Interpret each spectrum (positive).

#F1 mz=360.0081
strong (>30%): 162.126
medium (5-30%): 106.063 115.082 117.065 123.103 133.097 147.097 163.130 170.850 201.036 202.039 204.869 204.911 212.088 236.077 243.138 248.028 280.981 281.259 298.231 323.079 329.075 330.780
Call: Low-mass fragments fit 133.097 C5H13N2O2+, 117.065 C4H9N2O2+. No confident formula. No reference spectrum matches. Eluted at 4.8 min.

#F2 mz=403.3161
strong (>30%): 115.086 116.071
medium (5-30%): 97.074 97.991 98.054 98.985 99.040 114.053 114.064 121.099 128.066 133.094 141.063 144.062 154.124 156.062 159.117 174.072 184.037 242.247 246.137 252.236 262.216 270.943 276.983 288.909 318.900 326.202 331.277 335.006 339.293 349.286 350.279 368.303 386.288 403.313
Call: Ion formula probably C21H43N2O5+. Eluted at 5.2 min.
Annotated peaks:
  115.086 C5H11N2O+
  116.071 C5H10NO2+
  159.117 C12H15+
  242.247 C15H32NO+
  331.277 C21H35N2O+
  349.286 C21H37N2O2+
  386.288 C21H40NO5+
  403.313 C21H43N2O5+ precursor

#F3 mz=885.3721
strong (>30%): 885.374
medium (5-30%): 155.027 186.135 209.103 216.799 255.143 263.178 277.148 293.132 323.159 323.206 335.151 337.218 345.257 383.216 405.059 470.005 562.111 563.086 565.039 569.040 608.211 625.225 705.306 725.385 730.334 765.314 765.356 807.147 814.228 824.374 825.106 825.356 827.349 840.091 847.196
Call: Neutral losses: C2H4O2 to 825.356, C6H12O6 to 705.306. No confident formula. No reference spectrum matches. Eluted at 5.7 min.

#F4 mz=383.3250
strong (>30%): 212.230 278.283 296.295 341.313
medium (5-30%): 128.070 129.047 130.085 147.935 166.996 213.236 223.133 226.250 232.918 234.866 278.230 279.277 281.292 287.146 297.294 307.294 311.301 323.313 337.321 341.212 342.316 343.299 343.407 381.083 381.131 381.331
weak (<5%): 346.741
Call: Ion formula probably C22H43N2O3+. Much of the strong signal is not assigned to this ion. Eluted at 5.8 min.

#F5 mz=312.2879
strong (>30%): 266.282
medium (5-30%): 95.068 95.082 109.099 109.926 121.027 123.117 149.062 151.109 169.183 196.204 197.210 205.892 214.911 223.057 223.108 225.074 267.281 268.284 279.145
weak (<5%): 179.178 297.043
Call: Ion formula probably C19H38NO2+. Eluted at 6.0 min.

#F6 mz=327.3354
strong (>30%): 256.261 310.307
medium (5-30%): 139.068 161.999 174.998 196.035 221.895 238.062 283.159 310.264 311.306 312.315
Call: Ion formula probably C20H43N2O+. This scan alone may not settle the call. Eluted at 6.0 min.

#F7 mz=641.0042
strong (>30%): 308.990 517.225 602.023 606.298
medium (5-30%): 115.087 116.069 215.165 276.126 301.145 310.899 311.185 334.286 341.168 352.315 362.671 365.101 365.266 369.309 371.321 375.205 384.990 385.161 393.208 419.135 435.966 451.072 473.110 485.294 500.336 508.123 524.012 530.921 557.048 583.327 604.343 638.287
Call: Low-mass fragments fit 116.069 C5H10NO2+, 115.087 C5H11N2O+. No confident formula. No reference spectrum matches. Eluted at 6.5 min.

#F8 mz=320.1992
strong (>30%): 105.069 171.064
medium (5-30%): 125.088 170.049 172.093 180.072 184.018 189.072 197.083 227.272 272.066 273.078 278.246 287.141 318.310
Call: Tentative formulas, best first: C15H31NO4P+ (33% of fragment height). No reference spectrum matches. Eluted at 6.5 min.

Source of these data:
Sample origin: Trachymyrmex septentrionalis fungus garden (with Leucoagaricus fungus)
Mass spectrometer: maXis
Study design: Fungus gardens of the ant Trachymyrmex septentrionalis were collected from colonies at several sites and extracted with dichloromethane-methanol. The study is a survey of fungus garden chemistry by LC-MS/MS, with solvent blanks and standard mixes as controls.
This injection: health: healthy; material: fungus garden; method: UPLC C18 reversed phase, maXis Q-TOF, ESI positive; setting: North Carolina (colony collection site); latitude and longitude as deposited: 34.92 N, 79.35 W; extract: dichloromethane-methanol 2:1
Title: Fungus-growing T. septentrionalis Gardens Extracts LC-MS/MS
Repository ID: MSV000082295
